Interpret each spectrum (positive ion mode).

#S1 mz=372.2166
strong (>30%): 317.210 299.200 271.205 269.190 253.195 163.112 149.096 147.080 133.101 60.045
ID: Best ion formula, uncertain: C22H30NO4+. Confidence 0.65. Retention time: 266 s.
Peaks: 60.045 = C2H6NO+; 147.080 = C10H11O+; 149.096 = C10H13O+; 163.112 = C11H15O+; 253.195 = C19H25+ loss of C3H5NO4; 269.190 = C19H25O+ loss of C3H5NO3; 271.205 = C19H27O+ loss of C3H3NO3; 299.200 = C20H27O2+ loss of C2H3NO2

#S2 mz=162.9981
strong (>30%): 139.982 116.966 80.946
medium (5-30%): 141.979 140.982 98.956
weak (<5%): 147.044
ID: Reads as inorganic or metal-containing ion. Confidence 0.80. Retention time: 277 s.

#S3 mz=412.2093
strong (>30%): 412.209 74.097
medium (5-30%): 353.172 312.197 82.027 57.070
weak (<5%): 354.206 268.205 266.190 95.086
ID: Best ion formula, uncertain: C22H31NNaO5+. Another ion of the same compound would help confirm this. Confidence 0.65. Retention time: 276 s.
Peaks: 57.070 = C4H9+; 74.097 = C4H12N+; 82.027 = C2H5NNaO+; 95.086 = C7H11+; 266.190 = C19H24N+ loss of C3H7NaO5; 268.205 = C19H26N+ loss of C3H5NaO5; 312.197 = C20H26NO2+ loss of C2H5NaO3; 353.172 = C20H26NaO4+ loss of C2H5NO; 354.206 = C22H28NO3+ loss of H3NaO2; 412.209 = C22H31NNaO5+ (precursor)

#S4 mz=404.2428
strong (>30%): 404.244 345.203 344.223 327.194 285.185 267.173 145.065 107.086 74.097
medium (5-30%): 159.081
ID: Best ion formula, uncertain: C23H34NO5+. Confidence 0.79. Retention time: 272 s.
Peaks: 74.097 = C4H12N+; 107.086 = C8H11+; 145.065 = C10H9O+; 159.081 = C11H11O+; 285.185 = C19H25O2+ loss of C4H9NO3; 344.223 = C21H30NO3+ loss of C2H4O2; 404.244 = C23H34NO5+ (precursor)

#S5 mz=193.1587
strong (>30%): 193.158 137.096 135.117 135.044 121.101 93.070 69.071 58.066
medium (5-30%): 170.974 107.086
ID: Ion C13H21O+, likely [M+H]+ of C13H20O; structure open. Confidence 0.78. Retention time: 270 s.
Peaks: 69.071 = C5H9+ loss of C8H12O; 93.070 = C7H9+ loss of C6H12O; 107.086 = C8H11+ loss of C5H10O; 137.096 = C9H13O+ loss of C4H8; 193.158 = C13H21O+ (precursor)

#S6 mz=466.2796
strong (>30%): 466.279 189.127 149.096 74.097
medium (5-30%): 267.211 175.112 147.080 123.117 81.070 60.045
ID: Best ion formula, uncertain: C25H40NO7+. The call may need more than this one scan. Confidence 0.56. Retention time: 267 s.
Peaks: 81.070 = C6H9+; 123.117 = C9H15+; 147.080 = C10H11O+; 149.096 = C10H13O+; 175.112 = C12H15O+; 189.127 = C13H17O+; 267.211 = C20H27+ loss of C5H13NO7; 466.279 = C25H40NO7+ (precursor)

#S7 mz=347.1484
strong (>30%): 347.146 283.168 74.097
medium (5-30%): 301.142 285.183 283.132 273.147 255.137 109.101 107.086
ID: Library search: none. No confident formula. Low-mass fragments fit 109.101 C8H13+, 107.086 C8H11+. Retention time: 267 s.

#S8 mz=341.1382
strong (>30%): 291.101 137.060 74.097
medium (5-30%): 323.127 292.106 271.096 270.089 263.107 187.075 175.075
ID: Composition C20H21O5+; not identified further. Confidence 1.00. Retention time: 276 s.
Peaks: 137.060 = C8H9O2+; 175.075 = C11H11O2+ loss of C9H10O3; 187.075 = C12H11O2+ loss of C8H10O3; 263.107 = C18H15O2+ loss of C2H6O3; 270.089 = C16H14O4+•; 271.096 = C16H15O4+ loss of C4H6O; 291.101 = C19H15O3+ loss of CH6O2

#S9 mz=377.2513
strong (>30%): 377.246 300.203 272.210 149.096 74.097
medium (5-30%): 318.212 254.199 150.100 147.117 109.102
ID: Composition C22H34NO4+; not identified further. What was isolated is the M+1 isotope of that ion. Confidence 0.98. Retention time: 275 s.

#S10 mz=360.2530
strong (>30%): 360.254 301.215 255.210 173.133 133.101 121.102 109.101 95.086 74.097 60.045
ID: Ion C22H34NO3+, likely [M+H]+ of C22H33NO3; structure open. Confidence 0.82. Retention time: 276 s.
Peaks: 60.045 = C2H6NO+; 74.097 = C4H12N+; 95.086 = C7H11+; 109.101 = C8H13+; 255.210 = C19H27+ loss of C3H7NO3; 360.254 = C22H34NO3+ (precursor)

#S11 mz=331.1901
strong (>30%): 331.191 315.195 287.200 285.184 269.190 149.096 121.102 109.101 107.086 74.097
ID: Composition C20H27O4+; not identified further. Confidence 1.00. Retention time: 274 s.
Peaks: 107.086 = C8H11+; 109.101 = C8H13+; 149.096 = C10H13O+ loss of C10H14O3; 269.190 = C19H25O+ loss of CH2O3; 285.184 = C19H25O2+ loss of CH2O2; 287.200 = C19H27O2+ loss of CO2; 331.191 = C20H27O4+ (precursor)

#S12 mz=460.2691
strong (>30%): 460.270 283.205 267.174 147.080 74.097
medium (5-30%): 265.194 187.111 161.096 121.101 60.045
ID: Best ion formula, uncertain: C26H38NO6+. Confidence 0.82. Retention time: 271 s.
Peaks: 60.045 = C2H6NO+; 74.097 = C4H12N+; 147.080 = C10H11O+; 161.096 = C11H13O+; 187.111 = C13H15O+; 265.194 = C20H25+ loss of C6H13NO6; 267.174 = C19H23O+ loss of C7H15NO5; 283.205 = C20H27O+ loss of C6H11NO5; 460.270 = C26H38NO6+ (precursor)

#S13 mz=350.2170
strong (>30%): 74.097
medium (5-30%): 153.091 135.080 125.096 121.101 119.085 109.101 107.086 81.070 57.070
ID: Best ion formula, uncertain: C16H32NO7+. Confidence 0.79. Retention time: 269 s.
Peaks: 57.070 = C4H9+; 81.070 = C6H9+; 107.086 = C8H11+; 109.101 = C8H13+; 119.085 = C9H11+; 125.096 = C8H13O+; 135.080 = C9H11O+; 153.091 = C9H13O2+ loss of C7H19NO5

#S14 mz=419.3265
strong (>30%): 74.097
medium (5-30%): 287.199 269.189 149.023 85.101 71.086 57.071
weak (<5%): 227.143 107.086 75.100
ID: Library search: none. No confident formula. Low-mass fragments fit 149.023 C8H5O3+, 85.101 C6H13+, 71.086 C5H11+. Retention time: 266 s.

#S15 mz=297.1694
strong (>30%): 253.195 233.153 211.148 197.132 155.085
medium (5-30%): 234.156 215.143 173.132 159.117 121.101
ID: Ion C16H25O5+, likely [M+H]+ of C16H24O5; structure open. Confidence 0.92. Retention time: 269 s.
Peaks: 155.085 = C12H11+ loss of C4H14O5; 197.132 = C15H17+ loss of CH8O5; 215.143 = C15H19O+ loss of CH6O4; 233.153 = C15H21O2+ loss of CH2O2 + H2O

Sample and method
Source given for the study: environmental samples
Mass spectrometer: Q Exactive HF
Preparation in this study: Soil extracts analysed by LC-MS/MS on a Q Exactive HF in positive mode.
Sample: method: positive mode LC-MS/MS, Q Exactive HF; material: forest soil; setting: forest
Title: Tuebingen Forest Soil Meta-Metabolome
Keywords: Soil, Meta-Metabolome
